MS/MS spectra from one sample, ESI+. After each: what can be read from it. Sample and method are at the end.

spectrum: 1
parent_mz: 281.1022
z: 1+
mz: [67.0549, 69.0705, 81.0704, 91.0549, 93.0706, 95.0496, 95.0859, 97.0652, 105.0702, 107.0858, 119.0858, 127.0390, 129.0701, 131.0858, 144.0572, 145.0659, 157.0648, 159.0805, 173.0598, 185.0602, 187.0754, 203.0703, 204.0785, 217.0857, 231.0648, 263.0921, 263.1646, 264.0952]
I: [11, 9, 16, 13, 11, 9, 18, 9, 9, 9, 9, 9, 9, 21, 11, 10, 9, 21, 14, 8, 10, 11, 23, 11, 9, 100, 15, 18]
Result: C14H17O6+; most likely C14H16O6 as [M+H]+. No structure assigned. tR 12.1 min.
Possible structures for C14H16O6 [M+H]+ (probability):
- Zhepeiresinol, COc1cc(C2OCC3C(=O)OCC32)cc(OC)c1O: 0.07
- CC12OC3(C)C4C(=O)OC1C1(C)OC4(C)C3C(=O)OC21: 0.04
- something else: 0.89
Peak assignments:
- 263.0921: C14H15O5+ (loss of H2O)
- 204.0785: C12H12O3+•
- 203.0703: C12H11O3+ (loss of C2H6O3)
- 187.0754: C12H11O2+ (loss of C2H6O4)
- 185.0602: C12H9O2+ (loss of C2H8O4)
- 173.0598: C11H9O2+ (loss of C3H8O4)
- 159.0805: C11H11O+ (loss of C3H6O5)
- 157.0648: C11H9O+ (loss of C3H8O5)
- 145.0659: C10H9O+ (loss of C4H8O5)
- 144.0572: C10H8O+•
- 131.0858: C10H11+ (loss of C4H6O6)
- 129.0701: C10H9+ (loss of C4H8O6)
- 127.0390: C6H7O3+ (loss of C8H10O3)
- 119.0858: C9H11+ (loss of C5H6O6)
- 107.0858: C8H11+ (loss of C6H6O6)
- 105.0702: C8H9+ (loss of C6H8O6)
- 97.0652: C6H9O+ (loss of C8H8O5)
- 95.0859: C7H11+ (loss of C7H6O6)
- 95.0496: C6H7O+ (loss of C8H10O5)
- 93.0706: C7H9+ (loss of C7H8O6)
- 91.0549: C7H7+ (loss of C7H10O6)
- 81.0704: C6H9+
- 69.0705: C5H9+
- 67.0549: C5H7+

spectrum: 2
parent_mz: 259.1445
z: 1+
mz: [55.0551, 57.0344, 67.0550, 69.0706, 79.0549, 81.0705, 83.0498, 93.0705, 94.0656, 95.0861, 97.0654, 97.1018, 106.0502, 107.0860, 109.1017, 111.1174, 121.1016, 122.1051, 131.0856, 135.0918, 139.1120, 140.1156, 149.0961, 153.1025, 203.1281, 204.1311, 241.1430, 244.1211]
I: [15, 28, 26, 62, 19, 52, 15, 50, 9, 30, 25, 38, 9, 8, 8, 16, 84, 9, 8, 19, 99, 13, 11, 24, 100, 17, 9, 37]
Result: Small ions: 153.1025 C8H13N2O+, 139.1120 C9H15O+, 135.0918 C8H11N2+, 121.1016 C9H13+, 111.1174 C8H15+, 109.1017 C8H13+, 107.0860 C8H11+, 97.1018 C7H13+, 97.0654 C6H9O+, 95.0861 C7H11+, 94.0656 C6H8N+, 93.0705 C7H9+, 83.0498 C5H7O+, 81.0705 C6H9+, 79.0549 C6H7+, 69.0706 C5H9+, 67.0550 C5H7+. tR 12.1 min.

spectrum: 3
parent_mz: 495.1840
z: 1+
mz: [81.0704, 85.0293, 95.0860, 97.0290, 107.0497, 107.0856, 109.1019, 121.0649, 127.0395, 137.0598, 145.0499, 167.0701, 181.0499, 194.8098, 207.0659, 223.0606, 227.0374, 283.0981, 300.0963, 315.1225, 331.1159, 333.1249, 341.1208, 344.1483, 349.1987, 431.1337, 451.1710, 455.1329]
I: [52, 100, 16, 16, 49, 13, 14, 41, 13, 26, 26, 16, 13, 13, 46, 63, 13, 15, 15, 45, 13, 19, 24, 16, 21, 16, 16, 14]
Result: Neutral losses: C6H12O6 to 315.1225. Small ions: 145.0499 C6H9O4+, 127.0395 C6H7O3+, 121.0649 C8H9O+, 109.1019 C8H13+, 107.0856 C8H11+, 107.0497 C7H7O+, 97.0290 C5H5O2+, 95.0860 C7H11+, 81.0704 C6H9+. tR 12.1 min.

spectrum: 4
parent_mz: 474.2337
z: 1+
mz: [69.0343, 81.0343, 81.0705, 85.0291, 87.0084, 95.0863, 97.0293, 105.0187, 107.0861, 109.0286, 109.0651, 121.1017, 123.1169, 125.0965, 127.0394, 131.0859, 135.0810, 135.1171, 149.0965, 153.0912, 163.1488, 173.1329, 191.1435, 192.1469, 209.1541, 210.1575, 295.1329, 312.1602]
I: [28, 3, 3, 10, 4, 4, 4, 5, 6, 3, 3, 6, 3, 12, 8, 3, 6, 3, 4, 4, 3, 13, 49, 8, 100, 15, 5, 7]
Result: C22H36NO10+; most likely C22H32O10 as [M+NH4]+. No structure assigned. A better scan would help confirm this. tR 12.2 min.
Peak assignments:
- 312.1602: C19H22NO3+ (loss of C3H14O7)
- 209.1541: C13H21O2+
- 191.1435: C13H19O+
- 173.1329: C13H17+
- 153.0912: C9H13O2+
- 149.0965: C10H13O+
- 135.0810: C9H11O+
- 127.0394: C6H7O3+
- 125.0965: C8H13O+
- 121.1017: C9H13+
- 107.0861: C8H11+
- 105.0187: C3H5O4+
- 97.0293: C5H5O2+
- 95.0863: C7H11+
- 85.0291: C4H5O2+
- 69.0343: C4H5O+

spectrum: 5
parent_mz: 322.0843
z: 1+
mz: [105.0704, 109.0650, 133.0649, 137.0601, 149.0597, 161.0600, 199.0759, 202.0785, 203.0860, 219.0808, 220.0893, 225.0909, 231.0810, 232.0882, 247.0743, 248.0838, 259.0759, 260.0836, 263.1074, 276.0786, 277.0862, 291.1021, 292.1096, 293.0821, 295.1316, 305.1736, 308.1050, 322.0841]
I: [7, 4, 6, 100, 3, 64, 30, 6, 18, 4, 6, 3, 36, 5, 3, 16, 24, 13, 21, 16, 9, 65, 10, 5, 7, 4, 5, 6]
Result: Neutral losses: CH2O2 to 276.0786, C2H2O3 to 248.0838. Small ions: 133.0649 C9H9O+, 105.0704 C8H9+. tR 12.2 min.

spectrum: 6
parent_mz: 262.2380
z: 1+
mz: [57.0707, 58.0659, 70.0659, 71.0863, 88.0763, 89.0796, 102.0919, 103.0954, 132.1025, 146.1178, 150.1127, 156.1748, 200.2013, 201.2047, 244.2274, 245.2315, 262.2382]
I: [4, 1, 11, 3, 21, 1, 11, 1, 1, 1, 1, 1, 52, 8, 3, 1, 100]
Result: Likely 2-[2-(2-hydroxyethoxy)ethyl-octylamino]ethanol, CCCCCCCCN(CCO)CCOCCO (C14H31NO3, [M+H]+). tR 12.2 min.
Possible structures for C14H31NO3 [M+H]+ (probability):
- 2-[2-(2-hydroxyethoxy)ethyl-octylamino]ethanol, CCCCCCCCN(CCO)CCOCCO: 0.70
- something else: 0.30
Peak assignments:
- 262.2382: precursor
- 244.2274: C14H30NO2+ (loss of H2O)
- 200.2013: C12H26NO+ from *CCN(CCO)CCCCCCCC
- 102.0919: C5H12NO+ (loss of C9H20O2)
- 88.0763: C4H10NO+ (loss of C10H22O2)
- 71.0863: C5H11+ from *CCCCC
- 70.0659: C4H8N+ (loss of C10H24O3)
- 57.0707: C4H9+ from *CCCC

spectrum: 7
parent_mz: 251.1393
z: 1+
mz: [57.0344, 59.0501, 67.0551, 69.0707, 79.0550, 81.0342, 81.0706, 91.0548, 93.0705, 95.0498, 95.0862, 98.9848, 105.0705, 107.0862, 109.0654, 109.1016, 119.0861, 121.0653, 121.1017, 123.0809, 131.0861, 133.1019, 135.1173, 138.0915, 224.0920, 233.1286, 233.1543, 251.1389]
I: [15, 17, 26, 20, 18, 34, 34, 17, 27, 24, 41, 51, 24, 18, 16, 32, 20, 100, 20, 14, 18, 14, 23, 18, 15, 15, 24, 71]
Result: Ion formula probably C13H19N2O3+. tR 12.2 min.
Possible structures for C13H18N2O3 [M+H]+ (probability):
- Heptabarb, CCC1(C2=CCCCCC2)C(=O)NC(=O)NC1=O: 0.30
- something else: 0.70
Peak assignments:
- 251.1389: precursor
- 233.1286: C13H17N2O2+ (loss of H2O)
- 138.0915: C8H12NO+ (loss of C5H7NO2)
- 135.1173: C10H15+ (loss of C3H4N2O3)
- 133.1019: C10H13+ (loss of C3H6N2O3)
- 131.0861: C10H11+ (loss of C3H8N2O3)
- 123.0809: C8H11O+ (loss of C5H8N2O2)
- 121.1017: C9H13+ (loss of C4H6N2O3)
- 121.0653: C8H9O+ (loss of C5H10N2O2)
- 119.0861: C9H11+ (loss of C4H8N2O3)
- 109.1016: C8H13+ (loss of C5H6N2O3)
- 109.0654: C7H9O+ (loss of C6H10N2O2)
- 107.0862: C8H11+ (loss of C5H8N2O3)
- 105.0705: C8H9+ (loss of C5H10N2O3)
- 95.0862: C7H11+ (loss of C6H8N2O3)
- 95.0498: C6H7O+ (loss of C7H12N2O2)
- 93.0705: C7H9+ (loss of C6H10N2O3)
- 91.0548: C7H7+ (loss of C6H12N2O3)
- 81.0706: C6H9+ (loss of C7H10N2O3)
- 81.0342: C5H5O+ (loss of C8H14N2O2)
- 79.0550: C6H7+ (loss of C7H12N2O3)
- 69.0707: C5H9+ (loss of C8H10N2O3)
- 67.0551: C5H7+ (loss of C8H12N2O3)
- 59.0501: C3H7O+ (loss of C10H12N2O2)
- 57.0344: C3H5O+ (loss of C10H14N2O2)

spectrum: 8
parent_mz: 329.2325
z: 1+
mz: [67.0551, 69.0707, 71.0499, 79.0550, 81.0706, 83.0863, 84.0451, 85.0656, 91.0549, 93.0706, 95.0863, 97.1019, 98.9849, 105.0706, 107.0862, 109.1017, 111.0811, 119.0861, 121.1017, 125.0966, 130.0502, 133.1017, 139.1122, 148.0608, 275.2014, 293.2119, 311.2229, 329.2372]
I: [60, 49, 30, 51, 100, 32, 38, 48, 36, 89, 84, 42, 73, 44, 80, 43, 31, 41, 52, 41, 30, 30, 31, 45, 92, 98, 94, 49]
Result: Tentatively the lipid FA 18:2;O3 (C18H32O5, [M+H]+). tR 12.2 min.
Peak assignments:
- 329.2372: precursor
- 311.2229: C18H31O4+ (loss of H2O)
- 293.2119: C18H29O3+ (loss of 2 H2O)
- 275.2014: C18H27O2+ (loss of 3 H2O)
- 139.1122: C9H15O+ (loss of C9H18O4)
- 133.1017: C10H13+ (loss of C8H20O5)
- 125.0966: C8H13O+
- 121.1017: C9H13+
- 119.0861: C9H11+
- 111.0811: C7H11O+
- 109.1017: C8H13+
- 107.0862: C8H11+
- 105.0706: C8H9+
- 97.1019: C7H13+
- 95.0863: C7H11+
- 93.0706: C7H9+
- 91.0549: C7H7+
- 85.0656: C5H9O+
- 83.0863: C6H11+
- 81.0706: C6H9+
- 79.0550: C6H7+
- 71.0499: C4H7O+
- 69.0707: C5H9+
- 67.0551: C5H7+

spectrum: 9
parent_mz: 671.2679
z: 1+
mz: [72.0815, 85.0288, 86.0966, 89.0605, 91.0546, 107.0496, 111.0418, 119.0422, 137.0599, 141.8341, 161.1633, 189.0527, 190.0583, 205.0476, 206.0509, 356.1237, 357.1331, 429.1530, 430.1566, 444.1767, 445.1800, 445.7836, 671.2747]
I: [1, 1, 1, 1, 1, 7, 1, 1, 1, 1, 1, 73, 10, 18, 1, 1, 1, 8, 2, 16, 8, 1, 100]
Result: Small ions: 107.0496 C7H7O+. tR 12.3 min.

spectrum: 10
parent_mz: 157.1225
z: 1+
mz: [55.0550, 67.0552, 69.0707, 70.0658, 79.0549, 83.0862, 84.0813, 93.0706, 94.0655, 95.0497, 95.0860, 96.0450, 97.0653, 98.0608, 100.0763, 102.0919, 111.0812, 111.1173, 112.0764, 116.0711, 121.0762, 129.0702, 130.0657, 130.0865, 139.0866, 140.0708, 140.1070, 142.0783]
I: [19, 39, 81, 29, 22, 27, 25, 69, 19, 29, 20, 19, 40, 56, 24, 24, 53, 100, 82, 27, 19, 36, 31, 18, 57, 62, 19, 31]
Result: Neutral losses: CH2O2 to 111.1173, C2H6O to 111.0812. Small ions: 112.0764 C6H10NO+, 111.1173 C8H15+, 111.0812 C7H11O+, 102.0919 C5H12NO+, 100.0763 C5H10NO+, 98.0608 C5H8NO+, 97.0653 C6H9O+, 95.0860 C7H11+, 84.0813 C5H10N+, 83.0862 C6H11+. Possible markers: 84.0813 (lysine or pipecolate immonium). tR 12.3 min.

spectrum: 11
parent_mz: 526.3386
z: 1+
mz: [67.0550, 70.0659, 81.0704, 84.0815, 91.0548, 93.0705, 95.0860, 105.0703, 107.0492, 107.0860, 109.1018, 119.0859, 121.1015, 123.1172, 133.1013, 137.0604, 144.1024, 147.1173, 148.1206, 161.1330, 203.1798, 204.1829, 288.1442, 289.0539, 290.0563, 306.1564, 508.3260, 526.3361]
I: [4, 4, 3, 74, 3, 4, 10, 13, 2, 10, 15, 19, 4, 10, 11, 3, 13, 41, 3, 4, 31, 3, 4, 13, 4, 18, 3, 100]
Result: Tentative formulas, best first: C28H48NO8+, score 0.88; C29H52NO3S2+, score 0.10. If right, neutral C28H47NO8, [M+H]+. Under C28H48NO8+: assigned ions: 306.1564 C13H24NO7+, 203.1798 C15H23+, 161.1330 C12H17+, 147.1173 C11H15+, 144.1024 C7H14NO2+, 133.1013 C10H13+, 123.1172 C9H15+, 121.1015 C9H13+, 119.0859 C9H11+, 109.1018 C8H13+, 107.0860 C8H11+, 105.0703 C8H9+, 95.0860 C7H11+, 93.0705 C7H9+, 84.0815 C5H10N+, 81.0704 C6H9+, 70.0659 C4H8N+, 67.0550 C5H7+. tR 12.3 min.

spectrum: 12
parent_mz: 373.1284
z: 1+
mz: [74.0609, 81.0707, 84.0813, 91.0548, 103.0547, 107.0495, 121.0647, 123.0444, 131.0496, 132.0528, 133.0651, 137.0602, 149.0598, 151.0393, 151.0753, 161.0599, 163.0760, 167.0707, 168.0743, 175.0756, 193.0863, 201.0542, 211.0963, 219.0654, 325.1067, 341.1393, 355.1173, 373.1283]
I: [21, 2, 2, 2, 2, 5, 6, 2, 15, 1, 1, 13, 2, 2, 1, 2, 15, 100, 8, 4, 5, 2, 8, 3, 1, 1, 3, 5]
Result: C20H21O7+; most likely C20H20O7 as [M+H]+. No structure assigned. tR 12.3 min.
Peak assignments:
- 373.1283: precursor
- 193.0863: C11H13O3+ (loss of C9H8O4)
- 167.0707: C9H11O3+
- 163.0760: C10H11O2+
- 137.0602: C8H9O2+
- 131.0496: C9H7O+
- 121.0647: C8H9O+
- 107.0495: C7H7O+

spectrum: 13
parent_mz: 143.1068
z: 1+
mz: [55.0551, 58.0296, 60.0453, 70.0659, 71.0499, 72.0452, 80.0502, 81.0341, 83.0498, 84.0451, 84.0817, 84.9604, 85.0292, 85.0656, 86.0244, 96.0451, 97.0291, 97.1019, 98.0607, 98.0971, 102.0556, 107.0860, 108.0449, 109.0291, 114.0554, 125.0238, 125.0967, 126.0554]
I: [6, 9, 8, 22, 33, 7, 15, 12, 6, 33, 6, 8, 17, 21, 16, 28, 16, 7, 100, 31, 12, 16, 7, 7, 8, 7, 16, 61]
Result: Neutral losses: H2O to 125.0967, 2 H2O to 107.0860. Small ions: 125.0967 C8H13O+, 98.0971 C6H12N+, 98.0607 C5H8NO+, 97.1019 C7H13+, 85.0656 C5H9O+, 85.0292 C4H5O2+, 84.0451 C4H6NO+, 83.0498 C5H7O+. Possible markers: 84.0451 (glutamate or glutamine fragment). tR 12.3 min.

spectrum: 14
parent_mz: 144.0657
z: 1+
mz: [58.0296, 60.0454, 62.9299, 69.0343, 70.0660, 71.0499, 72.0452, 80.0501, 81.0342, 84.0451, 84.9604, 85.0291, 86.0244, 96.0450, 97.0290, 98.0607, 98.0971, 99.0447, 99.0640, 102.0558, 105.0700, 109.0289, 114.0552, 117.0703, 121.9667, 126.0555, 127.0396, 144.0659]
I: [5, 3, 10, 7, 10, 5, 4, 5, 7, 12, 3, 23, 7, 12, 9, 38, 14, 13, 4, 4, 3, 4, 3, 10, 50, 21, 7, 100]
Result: Ion formula C6H10NO3+; adduct and structure open. tR 12.3 min.
Peak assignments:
- 144.0659: precursor
- 127.0396: C6H7O3+ (loss of NH3)
- 126.0555: C6H8NO2+ (loss of H2O)
- 114.0552: C5H8NO2+ (loss of CH2O)
- 109.0289: C6H5O2+ (loss of H2O + NH3)
- 102.0558: C4H8NO2+ (loss of C2H2O)
- 99.0447: C5H7O2+ (loss of CH3NO)
- 98.0607: C5H8NO+ (loss of CH2O2)
- 97.0290: C5H5O2+ (loss of CH5NO)
- 96.0450: C5H6NO+ (loss of CH4O2)
- 86.0244: C3H4NO2+ (loss of C3H6O)
- 85.0291: C4H5O2+ (loss of C2H5NO)
- 84.0451: C4H6NO+ (loss of C2H4O2)
- 81.0342: C5H5O+ (loss of CH5NO2)
- 80.0501: C5H6N+ (loss of CH2O2 + H2O)
- 72.0452: C3H6NO+ (loss of C3H4O2)
- 71.0499: C4H7O+ (loss of C2H3NO2)
- 70.0660: C4H8N+ (loss of C2H2O3)
- 69.0343: C4H5O+ (loss of C2H5NO2)
- 60.0454: C2H6NO+ (loss of C4H4O2)
- 58.0296: C2H4NO+ (loss of C4H6O2)

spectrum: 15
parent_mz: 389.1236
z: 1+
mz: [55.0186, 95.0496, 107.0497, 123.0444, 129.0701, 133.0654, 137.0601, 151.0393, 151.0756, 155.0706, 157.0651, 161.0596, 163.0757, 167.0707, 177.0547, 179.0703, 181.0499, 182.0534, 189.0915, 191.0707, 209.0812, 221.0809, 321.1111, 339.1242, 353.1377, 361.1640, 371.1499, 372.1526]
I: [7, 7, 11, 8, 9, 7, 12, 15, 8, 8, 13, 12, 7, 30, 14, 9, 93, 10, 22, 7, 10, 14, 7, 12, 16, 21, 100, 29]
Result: Ion formula probably C20H21O8+. tR 12.4 min.
Peak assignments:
- 221.0809: C12H13O4+ (loss of C8H8O4)
- 209.0812: C11H13O4+ (loss of C9H8O4)
- 191.0707: C11H11O3+ (loss of C9H10O5)
- 189.0915: C12H13O2+
- 181.0499: C9H9O4+
- 179.0703: C10H11O3+
- 177.0547: C10H9O3+
- 167.0707: C9H11O3+
- 163.0757: C10H11O2+
- 161.0596: C10H9O2+
- 157.0651: C11H9O+
- 155.0706: C8H11O3+
- 151.0756: C9H11O2+
- 151.0393: C8H7O3+
- 137.0601: C8H9O2+
- 133.0654: C9H9O+
- 129.0701: C10H9+
- 123.0444: C7H7O2+
- 107.0497: C7H7O+
- 95.0496: C6H7O+
- 55.0186: C3H3O+

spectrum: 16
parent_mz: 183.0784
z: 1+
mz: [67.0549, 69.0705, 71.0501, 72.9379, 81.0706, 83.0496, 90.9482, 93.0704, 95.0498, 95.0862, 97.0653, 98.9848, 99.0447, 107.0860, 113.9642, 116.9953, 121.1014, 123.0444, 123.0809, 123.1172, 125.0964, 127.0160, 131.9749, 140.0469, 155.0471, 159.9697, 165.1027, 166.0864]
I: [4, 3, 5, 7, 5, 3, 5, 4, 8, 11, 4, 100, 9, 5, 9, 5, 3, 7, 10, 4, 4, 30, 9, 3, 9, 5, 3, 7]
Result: Likely Triethyl phosphate, CCOP(=O)(OCC)OCC or a close isomer (C6H15O4P, [M+H]+). tR 12.4 min.
Possible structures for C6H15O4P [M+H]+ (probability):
- Triethyl phosphate, CCOP(=O)(OCC)OCC: 0.47
- something else: 0.53
Peak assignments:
- 155.0471: C4H12O4P+ (loss of C2H4)
- 127.0160: C2H8O4P+ (loss of C4H8)
- 98.9848: H4O4P+ (loss of C6H12)
- 95.0498: C6H7O+ (loss of H9O3P)
- 81.0706: C6H9+ (loss of H7O4P)
- 71.0501: C4H7O+ (loss of C2H9O3P)

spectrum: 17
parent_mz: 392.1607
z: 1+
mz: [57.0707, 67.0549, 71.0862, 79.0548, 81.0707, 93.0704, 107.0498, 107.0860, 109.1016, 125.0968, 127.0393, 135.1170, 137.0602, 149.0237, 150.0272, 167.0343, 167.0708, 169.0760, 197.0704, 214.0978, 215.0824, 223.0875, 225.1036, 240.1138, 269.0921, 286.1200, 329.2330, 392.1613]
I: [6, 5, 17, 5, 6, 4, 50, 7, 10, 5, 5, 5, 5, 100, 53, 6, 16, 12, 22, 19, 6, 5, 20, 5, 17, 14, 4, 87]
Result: Small ions: 135.1170 C10H15+, 127.0393 C6H7O3+, 109.1016 C8H13+, 107.0860 C8H11+, 107.0498 C7H7O+, 81.0707 C6H9+, 71.0862 C5H11+, 67.0549 C5H7+. tR 12.4 min.

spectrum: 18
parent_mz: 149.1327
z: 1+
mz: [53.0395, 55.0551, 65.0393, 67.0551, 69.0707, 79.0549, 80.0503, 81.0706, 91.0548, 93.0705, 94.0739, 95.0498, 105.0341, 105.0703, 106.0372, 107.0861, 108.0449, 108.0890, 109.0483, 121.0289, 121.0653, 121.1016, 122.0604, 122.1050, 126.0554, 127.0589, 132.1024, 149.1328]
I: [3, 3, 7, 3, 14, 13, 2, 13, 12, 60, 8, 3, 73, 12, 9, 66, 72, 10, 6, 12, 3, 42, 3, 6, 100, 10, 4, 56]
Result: Ion formula C11H17+; adduct and structure open. A better scan would help confirm this. tR 12.4 min.

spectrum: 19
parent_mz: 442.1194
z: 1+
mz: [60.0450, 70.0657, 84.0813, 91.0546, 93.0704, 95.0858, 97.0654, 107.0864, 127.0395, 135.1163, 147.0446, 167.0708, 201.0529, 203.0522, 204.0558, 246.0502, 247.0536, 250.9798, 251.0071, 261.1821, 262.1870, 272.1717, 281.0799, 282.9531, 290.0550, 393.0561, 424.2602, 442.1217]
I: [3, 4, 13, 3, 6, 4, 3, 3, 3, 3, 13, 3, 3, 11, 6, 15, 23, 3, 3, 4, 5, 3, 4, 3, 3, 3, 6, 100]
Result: Small ions: 127.0395 C6H7O3+, 107.0864 C8H11+, 97.0654 C6H9O+, 95.0858 C7H11+, 93.0704 C7H9+, 91.0546 C7H7+, 84.0813 C5H10N+, 70.0657 C4H8N+, 60.0450 C2H6NO+. Possible markers: 84.0813 (lysine or pipecolate immonium), 70.0657 (proline immonium). tR 12.4 min.

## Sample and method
Species: Cyrtopodium glutiniferum
Mass spectrometer: Q Exactive Plus
Preparation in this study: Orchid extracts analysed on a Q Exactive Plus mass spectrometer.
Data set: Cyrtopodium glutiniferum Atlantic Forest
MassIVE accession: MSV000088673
